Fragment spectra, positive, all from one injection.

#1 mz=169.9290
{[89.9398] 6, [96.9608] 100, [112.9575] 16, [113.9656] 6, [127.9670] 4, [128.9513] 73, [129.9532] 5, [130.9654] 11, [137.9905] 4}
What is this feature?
Likely inorganic or metal-containing ion. Confidence 0.80. Observed at 8.9 min.

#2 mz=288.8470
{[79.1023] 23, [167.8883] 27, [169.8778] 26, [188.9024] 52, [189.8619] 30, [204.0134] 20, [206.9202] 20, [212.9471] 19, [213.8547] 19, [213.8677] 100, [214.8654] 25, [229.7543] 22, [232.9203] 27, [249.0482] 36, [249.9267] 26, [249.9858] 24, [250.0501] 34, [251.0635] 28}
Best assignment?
Likely inorganic or metal-containing ion. Confidence 0.65. Observed at 8.8 min.

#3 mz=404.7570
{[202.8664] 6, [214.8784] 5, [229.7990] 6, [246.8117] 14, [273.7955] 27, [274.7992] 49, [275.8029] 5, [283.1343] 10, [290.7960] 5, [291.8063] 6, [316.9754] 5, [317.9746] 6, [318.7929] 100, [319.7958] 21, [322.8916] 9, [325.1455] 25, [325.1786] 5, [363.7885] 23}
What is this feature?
Likely inorganic or metal-containing ion. Confidence 0.80. Observed at 8.8 min.

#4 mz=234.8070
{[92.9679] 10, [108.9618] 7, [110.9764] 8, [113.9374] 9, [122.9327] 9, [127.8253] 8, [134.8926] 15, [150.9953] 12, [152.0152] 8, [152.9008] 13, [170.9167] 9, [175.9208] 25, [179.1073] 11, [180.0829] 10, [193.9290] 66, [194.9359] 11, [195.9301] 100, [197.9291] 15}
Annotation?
Likely inorganic or metal-containing ion. Confidence 0.65. Observed at 8.8 min.

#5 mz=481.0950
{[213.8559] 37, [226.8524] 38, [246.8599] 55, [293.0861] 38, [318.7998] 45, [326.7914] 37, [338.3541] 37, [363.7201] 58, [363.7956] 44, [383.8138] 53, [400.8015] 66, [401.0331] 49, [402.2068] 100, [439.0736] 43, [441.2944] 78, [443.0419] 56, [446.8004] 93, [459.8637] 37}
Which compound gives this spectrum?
Likely inorganic or metal-containing ion. Confidence 0.65. Observed at 8.8 min.

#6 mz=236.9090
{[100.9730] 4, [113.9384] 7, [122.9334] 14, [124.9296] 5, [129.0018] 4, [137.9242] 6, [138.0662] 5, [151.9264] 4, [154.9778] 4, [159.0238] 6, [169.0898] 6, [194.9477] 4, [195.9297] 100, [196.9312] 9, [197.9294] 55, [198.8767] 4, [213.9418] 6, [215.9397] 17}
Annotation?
Likely inorganic or metal-containing ion. Confidence 0.65. Observed at 8.7 min.

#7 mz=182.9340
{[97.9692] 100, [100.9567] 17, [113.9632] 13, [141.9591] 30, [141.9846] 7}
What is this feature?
Likely inorganic or metal-containing ion. Confidence 0.80. Observed at 8.7 min.

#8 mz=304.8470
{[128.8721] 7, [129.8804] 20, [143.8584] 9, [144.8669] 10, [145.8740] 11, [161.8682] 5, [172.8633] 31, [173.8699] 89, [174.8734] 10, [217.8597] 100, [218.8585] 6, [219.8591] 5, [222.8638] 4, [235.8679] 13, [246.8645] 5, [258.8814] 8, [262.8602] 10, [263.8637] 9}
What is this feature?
Likely inorganic or metal-containing ion. Confidence 0.80. Observed at 8.9 min.

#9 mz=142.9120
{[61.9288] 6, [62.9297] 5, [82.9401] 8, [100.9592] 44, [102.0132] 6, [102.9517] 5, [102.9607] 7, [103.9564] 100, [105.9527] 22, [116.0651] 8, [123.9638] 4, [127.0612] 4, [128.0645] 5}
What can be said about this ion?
Likely inorganic or metal-containing ion. Confidence 0.80. Observed at 8.7 min.

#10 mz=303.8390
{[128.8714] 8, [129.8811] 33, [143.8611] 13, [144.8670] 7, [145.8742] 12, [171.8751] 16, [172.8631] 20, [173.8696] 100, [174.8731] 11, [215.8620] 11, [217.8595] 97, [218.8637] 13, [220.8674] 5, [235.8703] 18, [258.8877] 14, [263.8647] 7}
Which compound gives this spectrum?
Likely inorganic or metal-containing ion. Confidence 0.80. Observed at 8.8 min.

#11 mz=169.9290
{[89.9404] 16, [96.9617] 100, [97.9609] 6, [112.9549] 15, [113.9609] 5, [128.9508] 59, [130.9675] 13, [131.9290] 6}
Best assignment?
Likely inorganic or metal-containing ion. Confidence 0.80. Observed at 8.8 min.

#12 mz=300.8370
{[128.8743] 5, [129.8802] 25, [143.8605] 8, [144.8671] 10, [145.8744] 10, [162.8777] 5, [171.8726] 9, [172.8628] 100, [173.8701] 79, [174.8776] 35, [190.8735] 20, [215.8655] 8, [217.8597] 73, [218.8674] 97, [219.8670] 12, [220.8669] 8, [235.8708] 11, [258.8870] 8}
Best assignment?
Likely inorganic or metal-containing ion. Confidence 0.80. Observed at 8.7 min.

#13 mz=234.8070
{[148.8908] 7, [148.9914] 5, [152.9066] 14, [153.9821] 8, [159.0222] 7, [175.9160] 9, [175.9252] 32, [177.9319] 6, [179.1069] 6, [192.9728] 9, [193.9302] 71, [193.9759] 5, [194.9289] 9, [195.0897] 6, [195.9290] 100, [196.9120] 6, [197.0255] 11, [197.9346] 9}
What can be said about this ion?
Likely inorganic or metal-containing ion. Confidence 0.65. Observed at 8.9 min.

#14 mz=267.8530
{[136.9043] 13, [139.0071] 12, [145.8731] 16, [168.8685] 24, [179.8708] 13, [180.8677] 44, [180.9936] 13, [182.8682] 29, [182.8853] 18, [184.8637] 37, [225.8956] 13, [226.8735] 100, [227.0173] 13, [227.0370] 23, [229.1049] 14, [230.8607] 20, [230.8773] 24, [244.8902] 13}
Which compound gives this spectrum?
Likely inorganic or metal-containing ion. Confidence 0.65. Observed at 8.8 min.

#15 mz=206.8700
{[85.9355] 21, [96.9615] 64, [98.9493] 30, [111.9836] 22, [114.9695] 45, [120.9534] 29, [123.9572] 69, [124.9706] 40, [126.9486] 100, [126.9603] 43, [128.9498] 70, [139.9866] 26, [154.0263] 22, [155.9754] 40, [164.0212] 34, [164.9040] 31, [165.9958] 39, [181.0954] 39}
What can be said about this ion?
Likely inorganic or metal-containing ion. Confidence 0.65. Observed at 8.7 min.

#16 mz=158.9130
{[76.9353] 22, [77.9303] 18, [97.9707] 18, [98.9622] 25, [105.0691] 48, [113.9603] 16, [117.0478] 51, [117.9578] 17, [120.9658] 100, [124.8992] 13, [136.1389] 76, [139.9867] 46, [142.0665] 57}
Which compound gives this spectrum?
Likely inorganic or metal-containing ion. Confidence 0.65. Observed at 8.8 min.

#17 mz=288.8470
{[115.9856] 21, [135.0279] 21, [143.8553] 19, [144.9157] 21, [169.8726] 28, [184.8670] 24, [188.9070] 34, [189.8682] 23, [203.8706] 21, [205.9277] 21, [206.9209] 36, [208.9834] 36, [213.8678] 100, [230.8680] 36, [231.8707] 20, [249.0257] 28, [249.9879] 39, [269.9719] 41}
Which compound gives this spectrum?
Likely inorganic or metal-containing ion. Confidence 0.65. Observed at 8.9 min.

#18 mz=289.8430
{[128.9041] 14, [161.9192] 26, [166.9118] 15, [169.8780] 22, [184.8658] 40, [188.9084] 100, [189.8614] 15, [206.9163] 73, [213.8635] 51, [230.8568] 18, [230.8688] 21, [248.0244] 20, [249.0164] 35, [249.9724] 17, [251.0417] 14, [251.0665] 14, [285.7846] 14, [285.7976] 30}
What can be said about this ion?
Likely inorganic or metal-containing ion. Confidence 0.65. Observed at 8.7 min.

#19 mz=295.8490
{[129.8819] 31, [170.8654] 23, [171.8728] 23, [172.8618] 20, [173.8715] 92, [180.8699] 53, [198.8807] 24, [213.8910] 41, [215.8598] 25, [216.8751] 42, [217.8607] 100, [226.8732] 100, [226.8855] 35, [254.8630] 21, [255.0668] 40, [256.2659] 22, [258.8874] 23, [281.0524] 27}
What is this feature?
Likely inorganic or metal-containing ion. Confidence 0.65. Observed at 8.8 min.

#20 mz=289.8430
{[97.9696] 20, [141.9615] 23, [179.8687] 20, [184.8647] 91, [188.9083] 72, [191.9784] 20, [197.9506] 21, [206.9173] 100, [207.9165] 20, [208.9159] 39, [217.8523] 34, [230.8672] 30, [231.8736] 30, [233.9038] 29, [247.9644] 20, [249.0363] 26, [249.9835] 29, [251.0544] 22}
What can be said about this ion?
Likely inorganic or metal-containing ion. Confidence 0.65. Observed at 8.7 min.

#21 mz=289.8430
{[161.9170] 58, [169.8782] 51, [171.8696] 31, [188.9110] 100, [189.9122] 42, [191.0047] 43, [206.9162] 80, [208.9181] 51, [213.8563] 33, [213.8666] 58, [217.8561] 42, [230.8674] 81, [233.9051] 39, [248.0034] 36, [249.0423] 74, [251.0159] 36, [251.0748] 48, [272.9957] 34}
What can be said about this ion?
Likely inorganic or metal-containing ion. Confidence 0.65. Observed at 8.8 min.

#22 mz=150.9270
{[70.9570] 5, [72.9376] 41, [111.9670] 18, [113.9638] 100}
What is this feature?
Likely inorganic or metal-containing ion. Confidence 0.80. Observed at 8.8 min.

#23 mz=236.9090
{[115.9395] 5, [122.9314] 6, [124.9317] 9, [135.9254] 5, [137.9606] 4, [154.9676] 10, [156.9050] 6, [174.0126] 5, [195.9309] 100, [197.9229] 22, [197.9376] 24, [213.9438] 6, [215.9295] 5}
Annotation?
Likely inorganic or metal-containing ion. Confidence 0.65. Observed at 8.7 min.

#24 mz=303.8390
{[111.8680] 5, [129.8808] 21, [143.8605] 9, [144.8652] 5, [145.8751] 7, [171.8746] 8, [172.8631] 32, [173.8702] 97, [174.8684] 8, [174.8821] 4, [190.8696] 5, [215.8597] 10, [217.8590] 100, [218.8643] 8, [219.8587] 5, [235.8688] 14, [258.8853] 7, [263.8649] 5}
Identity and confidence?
Likely inorganic or metal-containing ion. Confidence 0.80. Observed at 8.8 min.

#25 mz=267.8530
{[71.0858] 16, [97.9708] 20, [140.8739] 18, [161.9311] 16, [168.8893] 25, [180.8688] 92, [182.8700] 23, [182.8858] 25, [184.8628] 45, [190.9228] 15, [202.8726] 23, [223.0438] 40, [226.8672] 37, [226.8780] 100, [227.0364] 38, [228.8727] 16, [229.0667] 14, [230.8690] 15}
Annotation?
Likely inorganic or metal-containing ion. Confidence 0.65. Observed at 8.9 min.

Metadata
Source: Lecanicillium psalliotae
Instrument: Xevo TQ MS
Study design: Pure cultures of the hyperparasitic fungus Lecanicillium psalliotae were grown on different solid substrates (oats, brown rice, white rice, coffee) to compare their metabolite profiles. Runs include blanks and a pooled QC.
Strain: H35
Medium: brown rice
Study: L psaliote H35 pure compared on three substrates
